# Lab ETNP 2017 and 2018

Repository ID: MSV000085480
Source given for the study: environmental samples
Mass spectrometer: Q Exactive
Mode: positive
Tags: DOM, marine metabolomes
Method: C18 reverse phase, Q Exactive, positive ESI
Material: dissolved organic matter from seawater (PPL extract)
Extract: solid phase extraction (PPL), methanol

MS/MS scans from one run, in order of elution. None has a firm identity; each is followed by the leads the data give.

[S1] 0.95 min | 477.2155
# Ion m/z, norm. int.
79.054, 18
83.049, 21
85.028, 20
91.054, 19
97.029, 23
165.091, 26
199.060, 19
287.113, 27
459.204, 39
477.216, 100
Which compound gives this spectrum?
Mass differences fit H2O to 459.204. Small ions: 165.091 C10H13O2+, 97.029 C5H5O2+, 91.054 C7H7+, 85.028 C4H5O2+, 83.049 C5H7O+, 79.054 C6H7+. Commonly read as 91.054 (benzyl or tropylium), though other structures fit. Formula candidates: C22H37O9S+ 0.34. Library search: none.

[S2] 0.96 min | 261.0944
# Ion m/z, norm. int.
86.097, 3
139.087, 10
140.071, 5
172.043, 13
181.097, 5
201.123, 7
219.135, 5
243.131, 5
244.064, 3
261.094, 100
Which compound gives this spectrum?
Small ions: 140.071 C7H10NO2+, 139.087 C7H11N2O+, 86.097 C5H12N+. Commonly read as 86.097 (leucine or isoleucine immonium), though other structures fit. No confident formula. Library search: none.

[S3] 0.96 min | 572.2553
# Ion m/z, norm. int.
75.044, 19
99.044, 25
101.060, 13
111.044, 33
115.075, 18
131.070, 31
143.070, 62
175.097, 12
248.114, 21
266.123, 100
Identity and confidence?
Ion formula probably C23H42NO15+. Confidence 0.67.
Assigned peaks: 266.123 C10H20NO7+ | 248.114 C10H18NO6+ | 175.097 C8H15O4+ | 143.070 C7H11O3+ | 131.070 C6H11O3+ | 115.075 C6H11O2+ | 111.044 C6H7O2+ | 101.060 C5H9O2+ | 99.044 C5H7O2+ | 75.044 C3H7O2+

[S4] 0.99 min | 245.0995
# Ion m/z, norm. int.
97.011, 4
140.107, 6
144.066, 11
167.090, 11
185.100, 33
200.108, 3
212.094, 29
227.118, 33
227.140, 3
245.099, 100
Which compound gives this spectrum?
Small ions: 140.107 C8H14NO+. No confident formula. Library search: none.

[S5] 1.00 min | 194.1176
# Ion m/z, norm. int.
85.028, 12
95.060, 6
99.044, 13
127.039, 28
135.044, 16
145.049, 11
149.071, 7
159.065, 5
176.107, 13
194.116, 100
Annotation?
Mass differences fit H2O to 176.107, C3H9N to 135.044. Small ions: 99.044 C5H7O2+, 85.028 C4H5O2+. No confident formula. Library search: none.

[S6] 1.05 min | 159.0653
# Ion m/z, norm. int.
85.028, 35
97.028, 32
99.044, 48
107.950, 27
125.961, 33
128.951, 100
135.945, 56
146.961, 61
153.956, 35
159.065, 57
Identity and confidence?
Ion C7H11O4+, likely [M+H]+ of C7H10O4; structure open. Some main peaks are unassigned, so the spectrum may be mixed.

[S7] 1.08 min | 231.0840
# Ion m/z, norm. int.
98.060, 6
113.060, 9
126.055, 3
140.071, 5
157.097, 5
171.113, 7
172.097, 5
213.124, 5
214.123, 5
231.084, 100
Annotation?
Composition C8H16NaO6+; not identified further. A better scan would help confirm this.

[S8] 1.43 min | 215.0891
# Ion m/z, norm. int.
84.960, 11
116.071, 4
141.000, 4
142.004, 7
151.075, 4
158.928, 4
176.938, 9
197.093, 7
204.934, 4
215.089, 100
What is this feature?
Ion formula probably C8H16NaO5+. This spectrum alone may not be enough to confirm it.

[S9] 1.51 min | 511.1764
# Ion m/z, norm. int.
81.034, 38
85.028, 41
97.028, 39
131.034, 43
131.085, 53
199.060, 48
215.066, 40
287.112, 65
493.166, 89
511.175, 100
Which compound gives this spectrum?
Mass differences fit H2O to 493.166. Formula candidates: C19H31N2O14+ 0.80; C21H36O10PS+ 0.10. Assuming C19H31N2O14+: assigned ions: 493.166 C19H29N2O13+, 287.112 C13H19O7+, 215.066 C8H11N2O5+, 199.060 C9H11O5+, 131.085 C10H11+, 131.034 C5H7O4+, 97.028 C5H5O2+, 85.028 C4H5O2+, 81.034 C5H5O+. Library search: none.

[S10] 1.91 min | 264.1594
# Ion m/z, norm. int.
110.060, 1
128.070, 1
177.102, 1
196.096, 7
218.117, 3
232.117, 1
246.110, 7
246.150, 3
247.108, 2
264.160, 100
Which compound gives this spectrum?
Composition C15H22NO3+; not identified further.

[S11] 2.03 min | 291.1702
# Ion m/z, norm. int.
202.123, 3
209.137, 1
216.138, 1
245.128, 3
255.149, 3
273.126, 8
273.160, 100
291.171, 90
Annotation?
Tentatively Procaterol, CCC(NC(C)C)C(O)c1ccc(O)c2nc(O)ccc12 or a related isomer (C16H22N2O3, [M+H]+). Confidence 0.63.
Possible structures for C16H22N2O3 [M+H]+ (probability): Procaterol, CCC(NC(C)C)C(O)c1ccc(O)c2nc(O)ccc12, p=0.39 | CC1CC23NC4CCN2C(=O)CCC32C(CC(=O)C42)C1O (in silico), p=0.03 | none of these, p=0.58
Assigned peaks: 291.171 C16H23N2O3+ (precursor) | 273.160 C16H21N2O2+ (H2O lost)

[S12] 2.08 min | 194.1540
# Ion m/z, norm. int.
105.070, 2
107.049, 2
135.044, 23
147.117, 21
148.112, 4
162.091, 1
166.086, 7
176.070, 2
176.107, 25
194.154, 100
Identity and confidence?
Ion C12H20NO+, likely [M+H]+ of C12H19NO; structure open.

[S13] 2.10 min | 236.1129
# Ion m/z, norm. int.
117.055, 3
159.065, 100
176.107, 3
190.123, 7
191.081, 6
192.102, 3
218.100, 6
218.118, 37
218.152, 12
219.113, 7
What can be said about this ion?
[M+NH4]+ of C9H14O6, probably triacetin, CC(=O)OCC(COC(C)=O)OC(C)=O. A better scan would help confirm this. Confidence 0.76.
Possible structures for C9H14O6 [M+NH4]+ (probability): triacetin, CC(=O)OCC(COC(C)=O)OC(C)=O, p=0.76 | 1,1-diacetyloxypropan-2-yl acetate, CC(=O)OC(C)C(OC(C)=O)OC(C)=O, p=0.04 | none of these, p=0.20
Assigned peaks: 159.065 C7H11O4+ (C2H7NO2 lost)

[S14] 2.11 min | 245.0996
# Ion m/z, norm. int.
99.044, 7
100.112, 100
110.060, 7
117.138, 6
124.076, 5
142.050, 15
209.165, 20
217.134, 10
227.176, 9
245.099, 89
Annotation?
Small ions: 124.076 C7H10NO+, 110.060 C6H8NO+. No confident formula. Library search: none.

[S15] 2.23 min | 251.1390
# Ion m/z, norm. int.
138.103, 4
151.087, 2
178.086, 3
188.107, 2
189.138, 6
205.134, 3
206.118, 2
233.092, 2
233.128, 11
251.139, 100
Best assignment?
Ion C13H19N2O3+, likely [M+H]+ of C13H18N2O3; structure open. Confidence 0.70.
Assigned peaks: 251.139 C13H19N2O3+ (precursor) | 233.128 C13H17N2O2+ (H2O lost) | 206.118 C12H16NO2+ (CH3NO lost) | 205.134 C12H17N2O+ (CH2O2 lost) | 189.138 C12H17N2+ (CH2O3 lost) | 188.107 C12H14NO+ (CH5NO2 lost) | 178.086 C10H12NO2+ (C3H7NO lost) | 151.087 C8H11N2O+
